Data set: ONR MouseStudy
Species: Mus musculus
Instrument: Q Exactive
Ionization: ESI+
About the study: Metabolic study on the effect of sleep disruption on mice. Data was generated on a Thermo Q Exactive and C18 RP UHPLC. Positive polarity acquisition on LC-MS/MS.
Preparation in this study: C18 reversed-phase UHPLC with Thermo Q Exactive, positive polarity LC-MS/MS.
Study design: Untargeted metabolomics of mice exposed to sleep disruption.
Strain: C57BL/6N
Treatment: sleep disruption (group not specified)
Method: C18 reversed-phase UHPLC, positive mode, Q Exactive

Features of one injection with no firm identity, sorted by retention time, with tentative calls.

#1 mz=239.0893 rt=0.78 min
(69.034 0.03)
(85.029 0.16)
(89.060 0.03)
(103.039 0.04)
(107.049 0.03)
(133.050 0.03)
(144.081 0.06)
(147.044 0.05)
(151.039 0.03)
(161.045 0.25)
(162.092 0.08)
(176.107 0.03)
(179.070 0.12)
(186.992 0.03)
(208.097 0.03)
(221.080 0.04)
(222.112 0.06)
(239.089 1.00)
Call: Tentative composition C10H16NaO5+. A better scan would help confirm this.
Peaks:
m/z 69.034 C4H5O+
m/z 85.029 C4H5O2+
m/z 89.060 C4H9O2+
m/z 103.039 C4H7O3+
m/z 107.049 C7H7O+
m/z 133.050 C5H9O4+
m/z 147.044 C9H7O2+ (loss of CH9NaO3)
m/z 151.039 C8H7O3+ (loss of C2H9NaO2)
m/z 161.045 C6H9O5+ (loss of C4H7Na)
m/z 179.070 C10H11O3+ (loss of H5NaO2)
m/z 239.089 C10H16NaO5+ (precursor)

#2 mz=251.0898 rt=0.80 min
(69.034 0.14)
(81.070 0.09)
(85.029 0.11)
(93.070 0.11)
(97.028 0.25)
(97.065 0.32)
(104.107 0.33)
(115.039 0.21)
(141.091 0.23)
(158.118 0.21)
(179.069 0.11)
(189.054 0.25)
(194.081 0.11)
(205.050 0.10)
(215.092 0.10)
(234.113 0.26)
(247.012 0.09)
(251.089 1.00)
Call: Neutral losses: C2H6O to 205.050. Small ions: 115.039 C5H7O3+, 104.107 C5H14NO+, 93.070 C7H9+, 85.029 C4H5O2+, 81.070 C6H9+.

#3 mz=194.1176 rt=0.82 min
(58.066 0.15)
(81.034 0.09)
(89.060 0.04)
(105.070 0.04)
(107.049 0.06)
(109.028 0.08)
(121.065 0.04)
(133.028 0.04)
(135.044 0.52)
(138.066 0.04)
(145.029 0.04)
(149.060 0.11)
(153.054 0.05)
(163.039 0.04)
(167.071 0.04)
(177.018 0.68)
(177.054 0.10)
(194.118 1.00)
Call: Ion C11H16NO2+, likely [M+H]+ of C11H15NO2; structure open.
Peaks:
m/z 58.066 C3H8N+
m/z 81.034 C5H5O+
m/z 105.070 C8H9+ (loss of C3H7NO2)
m/z 107.049 C7H7O+ (loss of C4H9NO)
m/z 109.028 C6H5O2+ (loss of C5H11N)
m/z 121.065 C8H9O+ (loss of C3H7NO)
m/z 135.044 C8H7O2+ (loss of C3H9N)
m/z 149.060 C9H9O2+ (loss of C2H7N)
m/z 194.118 C11H16NO2+ (precursor)

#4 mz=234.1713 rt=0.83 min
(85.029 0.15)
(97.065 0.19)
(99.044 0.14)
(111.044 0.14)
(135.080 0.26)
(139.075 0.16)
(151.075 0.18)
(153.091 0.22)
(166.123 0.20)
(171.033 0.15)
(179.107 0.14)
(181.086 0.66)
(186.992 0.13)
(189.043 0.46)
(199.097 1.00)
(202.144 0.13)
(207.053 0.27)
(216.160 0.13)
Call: Tentative composition C11H24NO4+. The call may need more than this one scan. Some main peaks are unassigned, so the spectrum may be mixed.

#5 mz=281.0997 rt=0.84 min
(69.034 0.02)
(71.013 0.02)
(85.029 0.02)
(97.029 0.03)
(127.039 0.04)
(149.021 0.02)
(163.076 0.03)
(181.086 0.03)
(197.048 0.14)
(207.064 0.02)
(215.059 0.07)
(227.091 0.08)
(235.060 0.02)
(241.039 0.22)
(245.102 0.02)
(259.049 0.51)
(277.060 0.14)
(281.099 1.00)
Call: Tentative composition C10H13N6O4+. A better scan would help confirm this.

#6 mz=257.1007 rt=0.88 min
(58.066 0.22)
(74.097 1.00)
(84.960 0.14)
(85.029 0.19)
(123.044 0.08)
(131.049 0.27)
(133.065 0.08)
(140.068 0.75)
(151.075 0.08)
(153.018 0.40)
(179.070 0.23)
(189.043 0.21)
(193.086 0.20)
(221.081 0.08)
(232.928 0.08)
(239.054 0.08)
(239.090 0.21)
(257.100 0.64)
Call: Tentative composition C10H18NaO6+. Another ion of the same compound would help confirm this. Some main peaks are unassigned, so the spectrum may be mixed.

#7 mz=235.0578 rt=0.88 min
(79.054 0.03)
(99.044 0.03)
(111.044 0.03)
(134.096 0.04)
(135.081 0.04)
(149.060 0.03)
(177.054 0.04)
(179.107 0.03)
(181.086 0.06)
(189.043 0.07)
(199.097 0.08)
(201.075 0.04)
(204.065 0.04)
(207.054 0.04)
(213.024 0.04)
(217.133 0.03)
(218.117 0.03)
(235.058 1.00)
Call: Small ions: 79.054 C6H7+.

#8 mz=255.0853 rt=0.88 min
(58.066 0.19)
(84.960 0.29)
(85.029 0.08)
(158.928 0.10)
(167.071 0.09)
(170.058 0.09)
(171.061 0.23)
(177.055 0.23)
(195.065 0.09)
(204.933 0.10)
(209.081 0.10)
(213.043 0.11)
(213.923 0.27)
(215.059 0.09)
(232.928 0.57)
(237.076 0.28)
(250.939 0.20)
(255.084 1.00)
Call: Neutral losses: H2O to 237.076, CH2O2 to 209.081, C2H4O2 to 195.065. Small ions: 85.029 C4H5O2+, 58.066 C3H8N+.

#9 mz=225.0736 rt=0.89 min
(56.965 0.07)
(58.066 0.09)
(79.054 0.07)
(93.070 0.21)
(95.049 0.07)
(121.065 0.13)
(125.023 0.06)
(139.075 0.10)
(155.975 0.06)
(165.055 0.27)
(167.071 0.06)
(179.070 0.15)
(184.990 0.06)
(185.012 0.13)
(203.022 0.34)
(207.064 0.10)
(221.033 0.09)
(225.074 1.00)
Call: Tentative composition C9H14NaO5+. Another ion of the same compound would help confirm this.

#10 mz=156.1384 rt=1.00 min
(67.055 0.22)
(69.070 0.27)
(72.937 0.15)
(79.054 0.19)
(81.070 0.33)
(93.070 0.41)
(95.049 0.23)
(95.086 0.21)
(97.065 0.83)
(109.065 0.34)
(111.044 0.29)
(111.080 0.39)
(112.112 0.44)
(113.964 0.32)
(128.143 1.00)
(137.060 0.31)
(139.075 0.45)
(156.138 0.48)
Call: Ion C9H18NO+, likely [M+H]+ of C9H17NO; structure open.
Peaks:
m/z 67.055 C5H7+ (loss of C4H11NO)
m/z 69.070 C5H9+ (loss of C4H9NO)
m/z 79.054 C6H7+ (loss of C3H11NO)
m/z 81.070 C6H9+ (loss of C3H9NO)
m/z 93.070 C7H9+ (loss of C2H9NO)
m/z 95.086 C7H11+ (loss of C2H7NO)
m/z 97.065 C6H9O+ (loss of C3H9N)
m/z 111.080 C7H11O+ (loss of C2H7N)
m/z 112.112 C7H14N+ (loss of C2H4O)
m/z 128.143 C8H18N+ (loss of CO)
m/z 156.138 C9H18NO+ (precursor)

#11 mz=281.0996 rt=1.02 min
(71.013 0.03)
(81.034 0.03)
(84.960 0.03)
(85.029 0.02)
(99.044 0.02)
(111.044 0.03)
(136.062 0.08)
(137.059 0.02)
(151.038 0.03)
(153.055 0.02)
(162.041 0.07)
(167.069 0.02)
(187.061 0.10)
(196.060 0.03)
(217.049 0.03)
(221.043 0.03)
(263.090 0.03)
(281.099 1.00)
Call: Ion C10H13N6O4+, likely [M+H]+ of C10H12N6O4; structure open. A better scan would help confirm this.
Possible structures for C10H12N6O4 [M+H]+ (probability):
3-hydroxy-2-(7H-purin-6-ylcarbamoylamino)butanoic acid, CC(O)C(NC(=O)Nc1ncnc2nc[nH]c12)C(=O)O (0.38)
other (0.62)
Peaks:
m/z 71.013 C3H3O2+
m/z 81.034 C5H5O+
m/z 85.029 C4H5O2+
m/z 99.044 C5H7O2+
m/z 111.044 C6H7O2+
m/z 162.041 C6H4N5O+
m/z 187.061 C9H7N4O+ (loss of CH6N2O3)
m/z 263.090 C10H11N6O3+ (loss of H2O)
m/z 281.099 C10H13N6O4+ (precursor)

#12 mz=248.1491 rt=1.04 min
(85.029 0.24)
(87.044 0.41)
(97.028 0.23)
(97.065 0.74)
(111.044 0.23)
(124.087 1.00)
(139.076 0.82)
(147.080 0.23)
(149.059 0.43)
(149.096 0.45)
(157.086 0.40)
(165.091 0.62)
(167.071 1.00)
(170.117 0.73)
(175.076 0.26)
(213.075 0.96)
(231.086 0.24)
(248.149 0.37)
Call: Tentative composition C11H22NO5+.
Peaks:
m/z 85.029 C4H5O2+
m/z 87.044 C4H7O2+
m/z 97.028 C5H5O2+
m/z 97.065 C6H9O+
m/z 111.044 C6H7O2+
m/z 139.076 C8H11O2+
m/z 147.080 C10H11O+
m/z 149.059 C9H9O2+ (loss of C2H13NO3)
m/z 149.096 C10H13O+ (loss of CH9NO4)
m/z 157.086 C8H13O3+ (loss of C3H9NO2)
m/z 165.091 C10H13O2+ (loss of CH9NO3)
m/z 167.071 C9H11O3+ (loss of C2H11NO2)
m/z 170.117 C9H16NO2+ (loss of C2H6O3)
m/z 248.149 C11H22NO5+ (precursor)

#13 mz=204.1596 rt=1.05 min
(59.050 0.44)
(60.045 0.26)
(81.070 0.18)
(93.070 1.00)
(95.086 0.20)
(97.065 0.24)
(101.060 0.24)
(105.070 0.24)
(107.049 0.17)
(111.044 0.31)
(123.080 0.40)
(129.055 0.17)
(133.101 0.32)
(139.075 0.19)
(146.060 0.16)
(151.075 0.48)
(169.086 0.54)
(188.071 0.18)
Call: Tentative composition C10H22NO3+.
Peaks:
m/z 59.050 C3H7O+
m/z 81.070 C6H9+
m/z 93.070 C7H9+
m/z 95.086 C7H11+
m/z 97.065 C6H9O+
m/z 101.060 C5H9O2+
m/z 105.070 C8H9+ (loss of C2H13NO3)
m/z 107.049 C7H7O+ (loss of C3H15NO2)
m/z 111.044 C6H7O2+ (loss of C4H15NO)
m/z 123.080 C8H11O+ (loss of C2H11NO2)

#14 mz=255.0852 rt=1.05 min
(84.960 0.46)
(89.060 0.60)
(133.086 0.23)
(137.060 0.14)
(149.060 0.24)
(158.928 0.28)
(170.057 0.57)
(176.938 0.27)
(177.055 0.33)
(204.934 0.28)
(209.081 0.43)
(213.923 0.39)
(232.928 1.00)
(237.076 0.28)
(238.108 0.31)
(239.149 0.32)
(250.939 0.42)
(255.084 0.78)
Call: Neutral losses: H2O to 237.076, CH2O2 to 209.081. Small ions: 89.060 C4H9O2+.

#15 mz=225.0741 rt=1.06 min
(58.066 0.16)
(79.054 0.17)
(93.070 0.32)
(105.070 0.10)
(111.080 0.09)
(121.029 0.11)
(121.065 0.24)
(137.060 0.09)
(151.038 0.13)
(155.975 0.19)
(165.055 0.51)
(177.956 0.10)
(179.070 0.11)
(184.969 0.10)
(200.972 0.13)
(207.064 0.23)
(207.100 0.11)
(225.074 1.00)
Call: Tentative composition C11H13O5+. A better scan would help confirm this.
Possible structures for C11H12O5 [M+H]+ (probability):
Elenolide, CC=C(C=O)C1CC(=O)OC=C1C(=O)OC (0.10)
COC(=O)C1=C(C(=O)OC)C2CC1C1OC21 (0.05)
COC(=O)C1=COC2OCC3C4OC4C1C23 (0.03)
other (0.82)
Peaks:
m/z 79.054 C6H7+
m/z 93.070 C7H9+
m/z 105.070 C8H9+
m/z 111.080 C7H11O+
m/z 121.029 C7H5O2+
m/z 121.065 C8H9O+
m/z 137.060 C8H9O2+ (loss of C3H4O3)
m/z 165.055 C9H9O3+ (loss of C2H4O2)
m/z 179.070 C10H11O3+ (loss of CH2O2)
m/z 207.064 C11H11O4+ (loss of H2O)
m/z 225.074 C11H13O5+ (precursor)
